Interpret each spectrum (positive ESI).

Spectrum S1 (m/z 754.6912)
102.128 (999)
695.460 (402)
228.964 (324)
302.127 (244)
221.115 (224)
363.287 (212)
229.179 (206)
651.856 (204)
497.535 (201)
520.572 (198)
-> Best ion formula, uncertain: C46H92NO6+. It comes off at 9.9 min. CE 23.

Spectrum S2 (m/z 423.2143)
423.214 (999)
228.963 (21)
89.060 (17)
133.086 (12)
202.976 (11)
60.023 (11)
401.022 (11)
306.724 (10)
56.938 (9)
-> Best ion formula, uncertain: C24H32NaO5+. Another ion of the same compound would help confirm this. It comes off at 9.9 min. CE 23.

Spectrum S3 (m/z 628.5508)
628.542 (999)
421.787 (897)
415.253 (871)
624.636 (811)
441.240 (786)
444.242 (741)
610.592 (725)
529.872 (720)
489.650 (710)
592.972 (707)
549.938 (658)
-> Likely inorganic or metal-containing ion. (p = 0.65). It comes off at 9.9 min. CE 23.

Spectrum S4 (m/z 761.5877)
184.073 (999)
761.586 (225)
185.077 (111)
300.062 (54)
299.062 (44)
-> Lipid PC 34:1 (C42H82NO8P, [M+H]+); chains and positions are not fixed. The selected precursor is its M+1 isotope peak. (p = 0.90). It comes off at 9.9 min. CE 23.

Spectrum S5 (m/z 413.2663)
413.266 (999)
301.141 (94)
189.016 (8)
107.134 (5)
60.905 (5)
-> Fragments: 301.141 C16H22NaO4+, 189.016 C8H6NaO4+. [M+Na]+ of C24H38O4; a weak lead is Dioctyl Phthalate, CCCCCCCCOC(=O)c1ccccc1C(=O)OCCCCCCCC or something close to it. (p = 0.53). It comes off at 10.0 min. CE 23.
Structure candidates for C24H38O4 [M+Na]+, most likely first: Dioctyl Phthalate, CCCCCCCCOC(=O)c1ccccc1C(=O)OCCCCCCCC 48% | Diisooctyl phthalate, CC(C)CCCCCOC(=O)c1ccccc1C(=O)OCCCCCC(C)C 18% | CCCCCCC(C)OC(=O)c1ccccc1C(=O)OC(C)CCCCCC 4% | not listed 30%

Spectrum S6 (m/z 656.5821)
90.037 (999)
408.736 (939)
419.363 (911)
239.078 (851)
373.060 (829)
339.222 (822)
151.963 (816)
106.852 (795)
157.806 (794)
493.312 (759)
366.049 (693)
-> Best ion formula, uncertain: C39H78NO6+. Much of the strong signal is not assigned to this ion. It comes off at 10.0 min. CE 23.

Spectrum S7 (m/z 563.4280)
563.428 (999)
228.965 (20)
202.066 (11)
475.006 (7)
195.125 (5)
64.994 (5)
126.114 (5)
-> Composition C32H60NaO6+; not identified further. Another ion of the same compound would help confirm this. It comes off at 10.0 min. CE 23.

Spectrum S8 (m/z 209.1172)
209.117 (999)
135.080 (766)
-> Ion C12H17O3+, likely [M+H]+ of C12H16O3; structure open. (p = 0.84). It comes off at 10.0 min. CE 23.

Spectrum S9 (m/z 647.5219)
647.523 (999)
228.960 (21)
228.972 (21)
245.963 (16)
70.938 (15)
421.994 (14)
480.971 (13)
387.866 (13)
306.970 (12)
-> Likely inorganic or metal-containing ion. (p = 0.65) The spectrum may be mixed. It comes off at 10.0 min. CE 23.

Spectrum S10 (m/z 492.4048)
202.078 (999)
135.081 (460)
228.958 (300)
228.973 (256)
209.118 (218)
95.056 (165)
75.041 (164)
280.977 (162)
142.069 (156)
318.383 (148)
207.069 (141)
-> Composition C30H54NO4+; not identified further. A better scan would help confirm this. It comes off at 10.0 min. CE 23.

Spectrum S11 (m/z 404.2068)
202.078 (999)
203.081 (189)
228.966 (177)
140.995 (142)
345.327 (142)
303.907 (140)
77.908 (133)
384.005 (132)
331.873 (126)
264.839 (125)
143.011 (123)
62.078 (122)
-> Best ion formula, uncertain: C22H30NO6+. A better scan would help confirm this. Much of the strong signal is not assigned to this ion. It comes off at 10.0 min. CE 23.

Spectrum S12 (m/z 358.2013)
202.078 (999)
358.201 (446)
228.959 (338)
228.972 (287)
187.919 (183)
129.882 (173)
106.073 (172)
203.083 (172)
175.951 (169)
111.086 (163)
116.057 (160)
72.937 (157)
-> Composition C21H28NO4+; not identified further. A better scan would help confirm this. It comes off at 10.0 min. CE 23.

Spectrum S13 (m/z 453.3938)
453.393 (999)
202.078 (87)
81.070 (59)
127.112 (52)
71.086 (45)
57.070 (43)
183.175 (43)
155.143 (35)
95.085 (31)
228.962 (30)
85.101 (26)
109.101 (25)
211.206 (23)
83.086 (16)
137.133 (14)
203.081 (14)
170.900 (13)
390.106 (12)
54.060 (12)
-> Main product ions: 127.112 C8H15O+, 81.070 C6H9+, 71.086 C5H11+. Composition C28H53O4+; not identified further. (p = 0.94). It comes off at 10.0 min. CE 23.

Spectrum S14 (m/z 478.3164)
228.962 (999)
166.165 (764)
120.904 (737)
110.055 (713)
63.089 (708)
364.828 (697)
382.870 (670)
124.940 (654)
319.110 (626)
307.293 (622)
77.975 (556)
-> Best ion formula, uncertain: C27H44NO6+. A better scan would help confirm this. Much of the strong signal is not assigned to this ion. It comes off at 10.1 min. CE 23.

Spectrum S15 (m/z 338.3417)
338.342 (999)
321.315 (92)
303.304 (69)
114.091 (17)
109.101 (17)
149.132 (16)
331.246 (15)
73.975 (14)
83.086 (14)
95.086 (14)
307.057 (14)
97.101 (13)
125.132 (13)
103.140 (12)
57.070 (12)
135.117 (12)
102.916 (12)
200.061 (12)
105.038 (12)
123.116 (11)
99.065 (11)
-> Losses from the precursor: NH3 to 321.315, H2O + NH3 to 303.304. Main product ions: 321.315 C22H41O+, 303.304 C22H39+, 114.091 C6H12NO+. Ion C22H44NO+, likely [M+H]+ of C22H43NO; structure open. (p = 0.89). It comes off at 10.1 min. CE 23.

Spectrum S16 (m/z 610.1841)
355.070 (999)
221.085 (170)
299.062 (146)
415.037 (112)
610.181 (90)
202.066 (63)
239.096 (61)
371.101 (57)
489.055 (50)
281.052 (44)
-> Likely siloxane background ion. (p = 0.95). It comes off at 10.1 min. CE 23.

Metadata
Source: Homo sapiens
Acquired on: Thermo Orbitrap Exploris 240
Run details: material: cultured fibroblast cells; time: 48 hours post infection; treatment: mock infection; strain: HFF-hTERT fibroblasts; infection status: Uninfected; chromatography: Reversed phase; Phenomenex Kinetex C18 (100 x 2.1mm,2.6um)
Data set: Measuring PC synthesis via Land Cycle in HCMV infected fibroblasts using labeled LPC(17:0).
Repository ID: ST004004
